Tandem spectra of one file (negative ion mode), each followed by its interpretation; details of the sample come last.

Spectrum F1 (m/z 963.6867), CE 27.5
904.6681|20
903.6650|100 "C48H87N8O8- (loss of C2H4O2)"
677.5001|2
451.3286|9 "C23H47O8-"
450.3452|1
433.3166|1
341.2921|1
225.1603|10 "C10H19N5O-•"
224.1761|2
207.1492|1
125.0710|1
83.0490|16
81.0333|6
Call: Tentatively O=C1CCCCC(=O)NCCCCCCNC(=O)CCCCC(=O)NCCCCCCNC(=O)CCCCC(=O)NCCCCCCNC(=O)CCCCC(=O)NCCCCCCN1 (C48H88N8O8, [M+CH3COO]-).
Possible structures for C48H88N8O8 [M+CH3COO]- (probability): O=C1CCCCC(=O)NCCCCCCNC(=O)CCCCC(=O)NCCCCCCNC(=O)CCCCC(=O)NCCCCCCNC(=O)CCCCC(=O)NCCCCCCN1: 68% | not listed: 32%

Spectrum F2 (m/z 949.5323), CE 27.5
475.2664|7
474.2626|100
278.2208|5
277.2172|94 "C18H29O2-"
259.2061|1
233.2274|1
214.0479|4
196.0374|14 "C9H8O5-•"
152.9949|3
140.0109|8
121.9999|1
78.9578|32
Call: Ion formula probably C46H83N2O14P2-.

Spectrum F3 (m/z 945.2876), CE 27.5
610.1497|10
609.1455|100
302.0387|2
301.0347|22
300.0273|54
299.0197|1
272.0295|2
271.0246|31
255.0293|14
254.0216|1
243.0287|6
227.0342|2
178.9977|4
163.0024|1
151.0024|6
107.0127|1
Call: Likely formula C39H50O23 ([M+CH3COO]-, ion C41H53O25-).

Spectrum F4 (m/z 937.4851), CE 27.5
506.2605|10
505.2573|100 "C24H42O9P-"
431.2205|3
313.2383|1
278.2206|6
277.2173|100 "C18H29O2-"
245.0426|2
227.0314|3
171.0055|2
152.9949|31
96.9684|2
78.9578|18
70.0210|2
Call: Ion formula probably C45H79O16P2-.

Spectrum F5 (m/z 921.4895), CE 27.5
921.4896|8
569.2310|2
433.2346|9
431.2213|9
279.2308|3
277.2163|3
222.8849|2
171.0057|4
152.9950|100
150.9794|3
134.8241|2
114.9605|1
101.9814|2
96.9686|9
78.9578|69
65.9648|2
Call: Ion formula probably C45H79O15P2-. The call may need more than this one scan.

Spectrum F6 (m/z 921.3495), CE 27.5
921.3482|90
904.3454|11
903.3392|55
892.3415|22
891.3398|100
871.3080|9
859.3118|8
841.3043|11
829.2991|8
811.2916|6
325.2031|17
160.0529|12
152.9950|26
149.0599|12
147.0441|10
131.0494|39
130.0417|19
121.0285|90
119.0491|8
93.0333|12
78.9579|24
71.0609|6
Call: Mass differences fit CH2O to 891.3398. Small ions: 130.0417 C7H4N3-.

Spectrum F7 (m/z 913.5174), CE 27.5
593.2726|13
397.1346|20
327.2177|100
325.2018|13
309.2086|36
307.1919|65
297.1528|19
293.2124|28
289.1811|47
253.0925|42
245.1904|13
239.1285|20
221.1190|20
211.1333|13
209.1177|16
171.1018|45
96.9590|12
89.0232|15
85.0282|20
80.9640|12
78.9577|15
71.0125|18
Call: Ion formula probably C47H77O17-.

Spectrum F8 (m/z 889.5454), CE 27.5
474.0194|2
448.2563|3
447.2511|39
280.2363|6
279.2330|100 "C18H31O2-"
198.2148|2
185.0212|4
167.0110|3
161.9113|1
110.9843|4
78.9578|6
Call: Ion formula probably C46H82O14P-.

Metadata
Source given for the study: Cucurbita moschata
Acquired on: Q Exactive
Dataset: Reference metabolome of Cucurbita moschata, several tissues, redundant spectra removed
